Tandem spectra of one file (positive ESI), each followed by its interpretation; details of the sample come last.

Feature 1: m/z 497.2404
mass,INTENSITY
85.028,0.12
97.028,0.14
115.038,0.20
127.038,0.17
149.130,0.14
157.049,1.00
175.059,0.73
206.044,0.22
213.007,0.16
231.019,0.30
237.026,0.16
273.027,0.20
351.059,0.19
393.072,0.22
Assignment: By mass alone: 115.038 C5H7O3+, 97.028 C5H5O2+, 85.028 C4H5O2+. Elutes at 346 s.

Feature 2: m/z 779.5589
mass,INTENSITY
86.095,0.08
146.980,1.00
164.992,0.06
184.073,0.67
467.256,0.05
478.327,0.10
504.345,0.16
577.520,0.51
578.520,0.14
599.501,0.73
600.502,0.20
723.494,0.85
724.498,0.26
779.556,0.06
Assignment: Precursor loses C4H8 to 723.494. By mass alone: 86.095 C5H12N+. Elutes at 476 s.

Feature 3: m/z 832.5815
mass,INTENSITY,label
146.981,0.10,C2H5NaO4P+
184.073,1.00,
185.077,0.04,
649.515,0.14,
650.518,0.05,
773.509,0.12,C43H75NaO8P+ loss of C3H9N
774.515,0.07,
832.579,0.18,C46H84NNaO8P+ precursor
Assignment: Tentative composition C46H84NNaO8P+. Class: Glycerophospholipids. Estimated probability 0.61. Elutes at 564 s.

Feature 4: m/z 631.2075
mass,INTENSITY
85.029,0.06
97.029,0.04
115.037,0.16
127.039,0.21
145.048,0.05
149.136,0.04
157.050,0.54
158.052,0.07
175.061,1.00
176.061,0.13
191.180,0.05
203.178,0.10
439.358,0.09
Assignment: By mass alone: 157.050 C8H5N4+, 85.029 C4H5O2+. Elutes at 338 s.

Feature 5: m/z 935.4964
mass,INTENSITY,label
127.039,0.03,C6H7O3+
133.050,0.04,
145.048,0.03,C4H10NaO4+
157.049,0.03,C7H9O4+
175.059,0.04,C7H11O5+
191.177,0.04,
205.196,0.02,
247.173,0.02,
411.361,0.03,C29H47O+
439.357,0.11,C30H47O2+
440.359,0.08,C28H49NaO2+•
773.451,0.02,C36H69O17+
932.480,0.02,
935.497,1.00,C47H76NaO17+ precursor
Assignment: [M+Na]+ of C47H76O17; a weak lead is CC1(C)CCC2(C(=O)O)CCC3(C)C(=CCC4C5(C)CCC(OC6OCC(O)C(OC7OC(CO)C(O)C(O)C7OC7OC(CO)C(O)C(O)C7O)C6O)C(C)(C)C5CCC43C)C2C1 or something close to it. Class: Prenol lipids. This ion alone may not settle the call. Estimated probability 0.51. Elutes at 335 s.

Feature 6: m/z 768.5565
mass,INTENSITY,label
146.981,0.08,
184.073,1.00,C5H15NO4P+
185.075,0.07,
186.078,0.06,
341.305,0.07,C21H41O3+
599.500,0.07,C39H67O4+
627.534,0.13,C41H71O4+
628.538,0.08,C37H75NO4P+
629.549,0.21,C41H73O4+
630.553,0.08,
723.499,0.06,
760.583,0.08,
761.588,0.04,
Assignment: Tentative composition C43H79NO8P+. Class: Glycerophospholipids. Estimated probability 0.87. Elutes at 599 s.

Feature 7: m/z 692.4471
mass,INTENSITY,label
124.999,0.06,C2H6O4P+
184.072,1.00,C5H15NO4P+
185.078,0.08,
339.222,0.05,
692.446,0.12,C35H67NO10P+ precursor
Assignment: Tentative composition C35H67NO10P+. Elutes at 461 s.

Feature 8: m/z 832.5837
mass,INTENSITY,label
86.095,0.03,
146.981,0.27,C2H5NaO4P+
184.073,1.00,
185.076,0.03,
341.305,0.04,C21H41O3+
627.534,0.09,C41H71O4+
628.542,0.04,
649.516,0.36,
650.519,0.20,
773.510,0.35,C43H75NaO8P+ loss of C3H9N
774.516,0.17,
775.516,0.05,
832.581,0.56,C46H84NNaO8P+ precursor
Assignment: Tentative composition C46H84NNaO8P+. Class: Glycerophospholipids. Estimated probability 0.61. Elutes at 533 s.

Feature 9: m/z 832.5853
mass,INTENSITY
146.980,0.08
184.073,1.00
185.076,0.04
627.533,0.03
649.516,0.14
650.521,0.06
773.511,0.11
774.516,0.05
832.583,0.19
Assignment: Tentative composition C46H84NNaO8P+. Class: Glycerophospholipids. Estimated probability 0.61. Elutes at 495 s.

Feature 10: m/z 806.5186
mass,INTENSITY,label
184.073,1.00,C5H15NO4P+
806.517,0.12,C41H77NO12P+ precursor
Assignment: Tentative composition C41H77NO12P+. Class: Glycerophospholipids. Estimated probability 0.64. Elutes at 434 s.
Possible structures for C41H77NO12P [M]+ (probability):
  CCCCCCCCCCCCCCCC(=O)OCC(COP(=O)(O)OCC[N+](C)(C)C)OC(=O)CCCC(C=CC1COC(C)(C)O1)OC1CCCCO1 (0.23)
  other (0.77)

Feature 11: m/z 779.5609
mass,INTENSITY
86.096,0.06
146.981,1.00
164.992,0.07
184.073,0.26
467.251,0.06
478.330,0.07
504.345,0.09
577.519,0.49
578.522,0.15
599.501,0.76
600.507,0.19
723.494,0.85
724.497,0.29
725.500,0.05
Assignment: Precursor loses C4H8 to 723.494. By mass alone: 86.096 C5H12N+. Elutes at 507 s.

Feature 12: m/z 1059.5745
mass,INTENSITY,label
129.054,0.31,C6H9O3+
147.065,0.61,C6H11O4+
163.059,0.13,C6H11O5+
191.179,0.25,C14H23+
225.076,0.16,C11H13O5+
243.086,0.20,C11H15O6+
273.097,0.18,C12H17O7+
279.107,0.53,C11H19O8+
295.101,0.13,C11H19O9+
309.118,0.33,C12H21O9+
325.095,0.12,
411.362,0.14,C29H47O+
439.357,1.00,
440.360,0.33,
Assignment: Tentative composition C53H87O21+. Class: Prenol lipids. Estimated probability 0.86. Elutes at 328 s.

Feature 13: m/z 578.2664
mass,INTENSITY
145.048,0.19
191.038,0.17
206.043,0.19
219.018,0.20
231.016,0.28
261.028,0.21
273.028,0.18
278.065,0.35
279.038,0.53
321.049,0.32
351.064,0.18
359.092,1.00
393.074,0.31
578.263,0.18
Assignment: Unknown. Elutes at 323 s.

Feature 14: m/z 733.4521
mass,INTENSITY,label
135.114,0.06,
149.132,0.07,C11H17+
184.073,0.06,
189.164,0.13,C14H21+
191.179,0.82,C14H23+
192.182,0.09,
203.178,0.58,C15H23+
204.182,0.08,
205.194,0.26,C15H25+
235.167,0.08,
247.168,0.09,C16H23O2+
249.184,0.29,C16H25O2+
439.356,1.00,C30H47O2+
440.359,0.34,
Assignment: Ion C41H65O11+, likely [M+H-H2O]+ of C41H66O12; structure open. Class: Prenol lipids. Estimated probability 0.87. Elutes at 334 s.
Possible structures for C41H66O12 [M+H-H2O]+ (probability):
  Saponin PE, CC1(C)CCC2(C(=O)O)CCC3(C)C(=CCC4C5(C)CCC(OC6OCC(O)C(O)C6OC6OC(CO)C(O)C(O)C6O)C(C)(C)C5CCC43C)C2C1 (0.08)
  Oleanolic acid 3-[glucosyl-(1->4)-xyloside], CC1(C)CCC2(C(=O)O)CCC3(C)C(=CCC4C5(C)CCC(OC6OCC(OC7OC(CO)C(O)C(O)C7O)C(O)C6O)C(C)(C)C5CCC43C)C2C1 (0.03)
  CC1(C)CCC2(C(=O)OC3OC(CO)C(O)C(O)C3O)CCC3(C)C(=CCC4C5(C)CCC(OC6OCC(O)C(O)C6O)C(C)(C)C5CCC43C)C2C1 (0.03)
  other (0.86)

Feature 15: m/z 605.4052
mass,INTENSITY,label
147.117,0.11,C11H15+
187.151,0.08,
189.164,0.08,C14H21+
191.179,1.00,C14H23+
192.183,0.15,
201.164,0.26,C15H21+
203.178,0.21,
217.194,0.07,C16H25+
219.172,0.11,
409.347,0.28,C29H45O+
410.353,0.08,
437.338,0.07,C30H45O2+
455.351,0.41,C30H47O3+
456.349,0.13,
Assignment: Likely ziyuglycoside II, CC1CCC2(C(=O)O)CCC3(C)C(=CCC4C5(C)CCC(OC6OCC(O)C(O)C6O)C(C)(C)C5CCC43C)C2C1(C)O or a close isomer (C35H56O8, [M+H]+). Estimated probability 0.80. Elutes at 297 s.
Possible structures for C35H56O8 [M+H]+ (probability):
  ziyuglycoside II, CC1CCC2(C(=O)O)CCC3(C)C(=CCC4C5(C)CCC(OC6OCC(O)C(O)C6O)C(C)(C)C5CCC43C)C2C1(C)O (0.18)
  CC1(C)CCC2(C(=O)O)CCC3(C)C(=CCC4C5(C)CCC(OC6OCC(O)C(O)C6O)C(C)(C)C5CCC43C)C2C1O (0.07)
  other (0.75)

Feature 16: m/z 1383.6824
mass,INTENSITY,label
129.054,0.20,C6H9O3+
145.049,0.29,C6H9O4+
147.065,0.66,C6H11O4+
163.059,0.39,C6H11O5+
259.082,0.13,
273.096,0.34,C12H17O7+
279.107,0.41,C11H19O8+
295.102,0.39,C11H19O9+
309.118,1.00,C12H21O9+
310.121,0.16,
325.113,0.60,C12H21O10+
439.358,0.26,
441.160,0.13,
471.171,0.23,
Assignment: [M+H]+ of C65H106O31; a weak lead is CC1OC(OC2C(OC3CCC4(C)C(CCC5(C)C4CC=C4C6CC(C)(C)CCC6(C(=O)OC6OC(COC7OC(CO)C(O)C(O)C7O)C(O)C(O)C6O)CCC45C)C3(C)C)OCC(O)C2O)C(O)C(OC2OC(CO)C(OC3OC(CO)C(O)C(O)C3O)C(O)C2O)C1O or something close to it. Class: Prenol lipids. Estimated probability 0.52. Elutes at 300 s.
Possible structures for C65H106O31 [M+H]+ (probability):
  CC1OC(OC2C(OC3CCC4(C)C(CCC5(C)C4CC=C4C6CC(C)(C)CCC6(C(=O)OC6OC(COC7OC(CO)C(O)C(O)C7O)C(O)C(O)C6O)CCC45C)C3(C)C)OCC(O)C2O)C(O)C(OC2OC(CO)C(OC3OC(CO)C(O)C(O)C3O)C(O)C2O)C1O (0.06)
  CC1OC(OC2C(CO)OC(OCC3OC(OC(=O)C45CCC(C)(C)CC4C4=CCC6C7(C)CCC(OC8OCC(OC9OC(CO)C(O)C(O)C9O)C(O)C8OC8OC(CO)C(O)C(O)C8O)C(C)(C)C7CCC6(C)C4(C)CC5)C(O)C(O)C3O)C(O)C2O)C(O)C(O)C1O (0.05)
  other (0.89)

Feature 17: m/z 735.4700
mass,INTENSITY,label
129.054,0.17,C6H9O3+
163.148,0.13,C12H19+
189.162,0.19,C14H21+
191.179,1.00,C14H23+
192.182,0.15,
203.179,0.48,C15H23+
205.195,0.31,
247.168,0.12,C16H23O2+
249.184,0.30,C16H25O2+
393.353,0.16,
411.361,0.43,C29H47O+
412.366,0.14,
439.358,0.86,
440.360,0.29,
Assignment: [M+H]+ of C41H66O11; a weak lead is beta-Hederin, CC1OC(OC2C(OC3CCC4(C)C(CCC5(C)C4CC=C4C6CC(C)(C)CCC6(C(=O)O)CCC45C)C3(C)C)OCC(O)C2O)C(O)C(O)C1O or something close to it. Estimated probability 0.51. Elutes at 343 s.
Possible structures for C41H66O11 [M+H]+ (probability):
  beta-Hederin, CC1OC(OC2C(OC3CCC4(C)C(CCC5(C)C4CC=C4C6CC(C)(C)CCC6(C(=O)O)CCC45C)C3(C)C)OCC(O)C2O)C(O)C(O)C1O (0.22)
  CC1OC(OC2C(O)COC(OC3CCC4(C)C(CCC5(C)C4CC=C4C6CC(C)(C)CCC6(C(=O)O)CCC45C)C3(C)C)C2O)C(O)C(O)C1O (0.03)
  other (0.75)

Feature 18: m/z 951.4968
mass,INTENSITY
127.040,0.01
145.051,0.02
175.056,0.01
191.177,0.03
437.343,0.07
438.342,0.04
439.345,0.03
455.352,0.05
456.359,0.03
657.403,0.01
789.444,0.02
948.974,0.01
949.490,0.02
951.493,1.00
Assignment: Tentative composition C47H76NaO18+. This scan alone may not settle the call. Elutes at 297 s.

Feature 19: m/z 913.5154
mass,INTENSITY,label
133.049,0.33,C5H9O4+
145.049,0.35,C6H9O4+
163.060,0.32,C6H11O5+
191.179,0.42,C14H23+
203.179,0.15,C15H23+
205.195,0.14,C15H25+
249.185,0.17,C16H25O2+
259.081,0.13,C11H15O7+
295.102,0.21,C11H19O9+
325.112,0.11,C12H21O10+
411.362,0.35,C29H47O+
412.367,0.11,
439.357,1.00,C30H47O2+
440.361,0.33,
Assignment: [M+H]+ of C47H76O17; a weak lead is CC1(C)CCC2(C(=O)O)CCC3(C)C(=CCC4C5(C)CCC(OC6OCC(O)C(OC7OC(CO)C(O)C(O)C7OC7OC(CO)C(O)C(O)C7O)C6O)C(C)(C)C5CCC43C)C2C1 or something close to it. Estimated probability 0.52. Elutes at 332 s.

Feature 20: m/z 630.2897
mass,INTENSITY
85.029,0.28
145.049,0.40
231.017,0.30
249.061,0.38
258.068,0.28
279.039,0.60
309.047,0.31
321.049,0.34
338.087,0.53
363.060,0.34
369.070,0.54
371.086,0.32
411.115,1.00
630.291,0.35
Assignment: By mass alone: 85.029 C4H5O2+. Elutes at 306 s.

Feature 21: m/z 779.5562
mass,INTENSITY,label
86.096,0.05,
146.981,1.00,C2H5NaO4P+
164.992,0.07,C2H7NaO5P+
184.073,0.18,C9H12O4+•
467.256,0.06,
577.518,0.44,C37H69O4+
578.524,0.11,
599.501,0.71,
600.504,0.22,
601.507,0.03,
723.494,0.79,C39H73NaO8P+ loss of C4H8
724.496,0.24,
725.500,0.05,
Assignment: Tentative composition C43H81NaO8P+. This ion alone may not settle the call. Estimated probability 0.86. Elutes at 549 s.

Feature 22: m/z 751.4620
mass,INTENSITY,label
133.048,0.13,C5H9O4+
145.049,0.10,C6H9O4+
163.148,0.11,C12H19+
191.179,0.87,C14H23+
192.182,0.12,
203.179,0.40,C15H23+
205.195,0.27,C15H25+
247.168,0.13,C16H23O2+
249.184,0.32,C16H25O2+
393.351,0.12,C29H45+
411.362,0.68,C29H47O+
412.366,0.23,
439.357,1.00,C30H47O2+
440.361,0.37,
Assignment: Ion C41H67O12+, likely [M+H]+ of C41H66O12; structure open. Class: Prenol lipids. Estimated probability 0.88. Elutes at 331 s.
Possible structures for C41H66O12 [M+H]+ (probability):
  Saponin PE, CC1(C)CCC2(C(=O)O)CCC3(C)C(=CCC4C5(C)CCC(OC6OCC(O)C(O)C6OC6OC(CO)C(O)C(O)C6O)C(C)(C)C5CCC43C)C2C1 (0.15)
  CC1(C)CCC2(C(=O)OC3OC(COC4OCC(O)C(O)C4O)C(O)C(O)C3O)CCC3(C)C(=CCC4C5(C)CCC(O)C(C)(C)C5CCC43C)C2C1 (0.04)
  CC1(C)CCC2(C(=O)O)CCC3(C)C(=CCC4C5(C)CCC(OC6OC(COC7OC(CO)C(O)C7O)C(O)C(O)C6O)C(C)(C)C5CCC43C)C2C1 (0.03)
  Oleanolic acid 3-[glucosyl-(1->4)-xyloside], CC1(C)CCC2(C(=O)O)CCC3(C)C(=CCC4C5(C)CCC(OC6OCC(OC7OC(CO)C(O)C(O)C7O)C(O)C6O)C(C)(C)C5CCC43C)C2C1 (0.03)
  other (0.75)

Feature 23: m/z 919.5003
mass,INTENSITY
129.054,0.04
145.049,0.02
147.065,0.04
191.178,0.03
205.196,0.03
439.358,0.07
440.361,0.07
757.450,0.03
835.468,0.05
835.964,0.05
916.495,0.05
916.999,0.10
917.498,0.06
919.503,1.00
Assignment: By mass alone: 147.065 C6H11O4+. Elutes at 343 s.

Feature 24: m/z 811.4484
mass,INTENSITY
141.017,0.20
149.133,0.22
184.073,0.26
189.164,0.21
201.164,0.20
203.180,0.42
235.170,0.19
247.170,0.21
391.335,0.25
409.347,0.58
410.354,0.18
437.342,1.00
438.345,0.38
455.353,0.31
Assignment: Ion C42H67O15+, likely [M+H]+ of C42H66O15; structure open. Elutes at 303 s.

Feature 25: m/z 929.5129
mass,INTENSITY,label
133.049,0.11,C5H9O4+
145.049,0.12,C6H9O4+
149.132,0.14,C11H17+
189.164,0.14,C14H21+
203.179,0.20,C15H23+
207.174,0.17,C14H23O+
249.184,0.10,C16H25O2+
391.336,0.16,C29H43+
409.347,0.36,C29H45O+
410.351,0.11,
437.341,1.00,C30H45O2+
438.346,0.35,
455.352,0.41,C30H47O3+
456.355,0.15,
Assignment: Ion C47H77O18+, likely [M+H]+ of C47H76O18; structure open. Class: Prenol lipids. Estimated probability 0.96. Elutes at 308 s.
Possible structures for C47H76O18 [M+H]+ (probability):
  Medicoside F, CC1(C)CCC2(C(=O)OC3OC(CO)C(O)C(O)C3O)CCC3(C)C(=CCC4C5(C)CCC(OC6OCC(O)C(O)C6OC6OC(CO)C(O)C(O)C6O)C(C)(CO)C5CCC43C)C2C1 (0.04)
  CC1(C)CCC2(C(=O)O)CCC3(C)C(=CCC4C5(C)CCC(OC6OCC(O)C(O)C6OC6OC(CO)C(O)C(OC7OC(CO)C(O)C(O)C7O)C6O)C(C)(CO)C5CCC43C)C2C1 (0.04)
  CC1(C)CCC2(C(=O)O)CCC3(C)C(=CCC4C5(C)CCC(OC6OCC(OC7OC(CO)C(OC8OC(CO)C(O)C(O)C8O)C(O)C7O)C(O)C6O)C(C)(CO)C5CCC43C)C2C1 (0.04)
  other (0.88)

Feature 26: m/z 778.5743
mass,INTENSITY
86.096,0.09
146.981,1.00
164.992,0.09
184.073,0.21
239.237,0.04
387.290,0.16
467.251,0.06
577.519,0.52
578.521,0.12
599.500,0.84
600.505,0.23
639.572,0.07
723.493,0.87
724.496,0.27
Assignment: Tentative composition C45H81NO7P+. This scan alone may not settle the call. Elutes at 587 s.

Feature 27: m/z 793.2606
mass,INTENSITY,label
85.027,0.04,
97.028,0.06,C5H5O2+
115.039,0.06,C5H7O3+
127.038,0.11,C6H7O3+
133.047,0.04,
145.049,0.09,C6H9O4+
157.049,0.28,C7H9O4+
158.053,0.04,
163.059,0.08,C6H11O5+
175.060,1.00,C7H11O5+
176.062,0.09,
295.100,0.04,C11H19O9+
337.115,0.04,
653.559,0.04,
Assignment: Tentative composition C30H49O24+. Class: Organooxygen compounds. Estimated probability 0.70. Elutes at 317 s.

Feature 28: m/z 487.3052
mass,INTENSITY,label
119.085,0.14,C9H11+
147.116,0.13,C11H15+
159.117,0.45,C12H15+
161.131,0.15,C12H17+
173.133,0.14,
175.147,0.10,C13H19+
187.147,0.15,C14H19+
189.127,0.12,C13H17O+
189.161,0.13,
205.157,0.21,C14H21O+
233.117,0.16,C14H17O3+
251.126,1.00,C14H19O4+
252.127,0.19,
423.288,0.12,C28H39O3+ loss of CH2O2 + H2O
Assignment: Ion C29H43O6+, likely [M+H]+ of C29H42O6; structure open. Estimated probability 0.71. Elutes at 341 s.

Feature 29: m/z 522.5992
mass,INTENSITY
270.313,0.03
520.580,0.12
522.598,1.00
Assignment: The ion is C36H76N+. This scan alone may not settle the call. Elutes at 663 s.

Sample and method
Source given for the study: food fermentation metagenome
Mass spectrometer: maXis
Study design: Global FoodOmics study of food samples including chocolate, tea, egg, dairy and others from a plate of fermented or ethanol-extracted foods. Runs are different food items analysed by LC-MS/MS, plus solvent blanks and standards. The design is a survey of food types rather than a treatment comparison.
Sample metadata: method: C18 RP-UHPLC, positive mode, maXis Impact; extract: ethanol
Title: GFOP - Food - Plate6 chocolate tea egg
